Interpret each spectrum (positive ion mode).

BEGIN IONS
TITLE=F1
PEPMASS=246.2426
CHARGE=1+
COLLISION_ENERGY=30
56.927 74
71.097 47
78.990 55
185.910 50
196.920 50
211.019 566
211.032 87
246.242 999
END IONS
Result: Best ion formula, uncertain: C14H32NO2+. tR 339 s.

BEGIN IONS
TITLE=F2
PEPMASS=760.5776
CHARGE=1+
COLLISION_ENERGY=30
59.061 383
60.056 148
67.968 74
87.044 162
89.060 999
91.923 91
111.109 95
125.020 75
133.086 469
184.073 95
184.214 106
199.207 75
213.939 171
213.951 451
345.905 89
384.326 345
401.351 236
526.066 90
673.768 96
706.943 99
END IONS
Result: Low-mass fragments fit 133.086 C6H13O3+, 89.060 C4H9O2+, 87.044 C4H7O2+, 59.061 C2H7N2+. tR 340 s.

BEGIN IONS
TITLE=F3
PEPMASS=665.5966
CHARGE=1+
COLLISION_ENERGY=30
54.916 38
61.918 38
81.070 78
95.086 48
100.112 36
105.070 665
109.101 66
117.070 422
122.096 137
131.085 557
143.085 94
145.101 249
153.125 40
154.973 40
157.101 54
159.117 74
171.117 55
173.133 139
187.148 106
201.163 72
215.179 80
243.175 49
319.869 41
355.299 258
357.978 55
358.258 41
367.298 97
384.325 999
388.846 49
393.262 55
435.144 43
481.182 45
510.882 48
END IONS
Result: Best ion formula, uncertain: C44H77N2O2+. Confidence 0.53. tR 340 s.
Structure candidates for C44H76N2O2 [M+H]+, most likely first: CCCCCCCCC=CCCCCCCCC(=O)NCc1cccc(CNC(=O)CCCCCCCC=CCCCCCCCC)c1, p=11%; CCCCCCCCC=CCCCCCCCC(=O)NCc1ccc(CNC(=O)CCCCCCCC=CCCCCCCCC)cc1, p=5%; other, p=84%
Fragment ions: 243.175 C17H23O+; 215.179 C16H23+; 201.163 C15H21+; 187.148 C14H19+; 173.133 C13H17+; 171.117 C13H15+; 159.117 C12H15+; 157.101 C12H13+; 145.101 C11H13+; 143.085 C11H11+; 131.085 C10H11+; 122.096 C8H12N+; 117.070 C9H9+; 109.101 C8H13+; 105.070 C8H9+; 95.086 C7H11+; 81.070 C6H9+

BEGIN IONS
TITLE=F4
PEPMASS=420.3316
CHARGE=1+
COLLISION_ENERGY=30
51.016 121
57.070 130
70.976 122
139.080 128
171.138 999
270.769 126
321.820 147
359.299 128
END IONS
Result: Tentatively Triethylene glycol bis(2-ethylhexanoate), CCCCC(CC)C(=O)OCCOCCOCCOC(=O)C(CC)CCCC or a related isomer (C22H42O6, [M+NH4]+). Confidence 0.52. tR 340 s.
Structure candidates for C22H42O6 [M+NH4]+, most likely first: Triethylene glycol bis(2-ethylhexanoate), CCCCC(CC)C(=O)OCCOCCOCCOC(=O)C(CC)CCCC, p=16%; 2-[2-[2-(2-ethylhexanoyloxy)ethoxy]ethoxy]ethyl octanoate, CCCCCCCC(=O)OCCOCCOCCOC(=O)C(CC)CCCC, p=3%; other, p=81%
Fragment ions: 171.138 C10H19O2+; 57.070 C4H9+

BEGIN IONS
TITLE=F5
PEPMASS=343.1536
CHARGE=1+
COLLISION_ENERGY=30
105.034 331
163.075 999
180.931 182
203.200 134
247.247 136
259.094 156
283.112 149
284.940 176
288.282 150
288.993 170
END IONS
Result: [M+H]+ of C20H22O5, probably Di(propylene glycol) dibenzoate, CC(COCC(C)OC(=O)c1ccccc1)OC(=O)c1ccccc1. Confidence 0.71. The spectrum may be mixed. tR 341 s.
Structure candidates for C20H22O5 [M+H]+, most likely first: Di(propylene glycol) dibenzoate, CC(COCC(C)OC(=O)c1ccccc1)OC(=O)c1ccccc1, p=71%; 3-(3-benzoyloxypropoxy)propyl benzoate, O=C(OCCCOCCCOC(=O)c1ccccc1)c1ccccc1, p=4%; 2-(2-benzoyloxypropoxy)propyl benzoate, CC(COC(=O)c1ccccc1)OCC(C)OC(=O)c1ccccc1, p=3%; other, p=22%
Fragment ions: 163.075 C10H11O2+ (piece *CC(C)OC(=O)c1ccccc1); 105.034 C7H5O+ benzoyl

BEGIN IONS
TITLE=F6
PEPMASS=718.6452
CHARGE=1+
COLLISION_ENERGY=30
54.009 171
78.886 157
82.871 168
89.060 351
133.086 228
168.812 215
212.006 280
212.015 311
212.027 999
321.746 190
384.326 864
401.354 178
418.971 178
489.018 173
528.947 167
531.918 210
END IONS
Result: Low-mass fragments fit 133.086 C6H13O3+, 89.060 C4H9O2+. tR 342 s.

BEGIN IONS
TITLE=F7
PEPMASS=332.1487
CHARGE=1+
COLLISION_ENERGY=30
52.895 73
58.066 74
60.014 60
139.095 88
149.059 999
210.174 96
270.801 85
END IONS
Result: Best ion formula, uncertain: C18H22NO5+. Confidence 0.65. tR 343 s.
Fragment ions: 149.059 C9H9O2+ loss of C9H13NO3; 58.066 C3H8N+

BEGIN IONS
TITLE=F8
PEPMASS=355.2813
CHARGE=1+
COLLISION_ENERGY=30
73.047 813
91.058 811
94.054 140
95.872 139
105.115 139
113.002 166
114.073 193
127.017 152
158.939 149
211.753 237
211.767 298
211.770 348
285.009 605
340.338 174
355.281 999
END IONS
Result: Reads as siloxane background ion. Confidence 0.95. tR 343 s.

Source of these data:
Instrument: Thermo Q Exactive HF-X Orbitrap
Preparation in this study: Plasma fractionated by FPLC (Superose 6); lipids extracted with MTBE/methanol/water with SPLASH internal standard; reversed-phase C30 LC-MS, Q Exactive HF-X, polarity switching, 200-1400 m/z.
Run details: run type: pooled QC; method: reversed phase C30, polarity switching; sec fraction: QC Pool; chromatography: Reversed phase; Thermo Accucore C30 (150 x 2.1 mm, 2.6 µm); sample source: Plasma VLDL Fraction
Title: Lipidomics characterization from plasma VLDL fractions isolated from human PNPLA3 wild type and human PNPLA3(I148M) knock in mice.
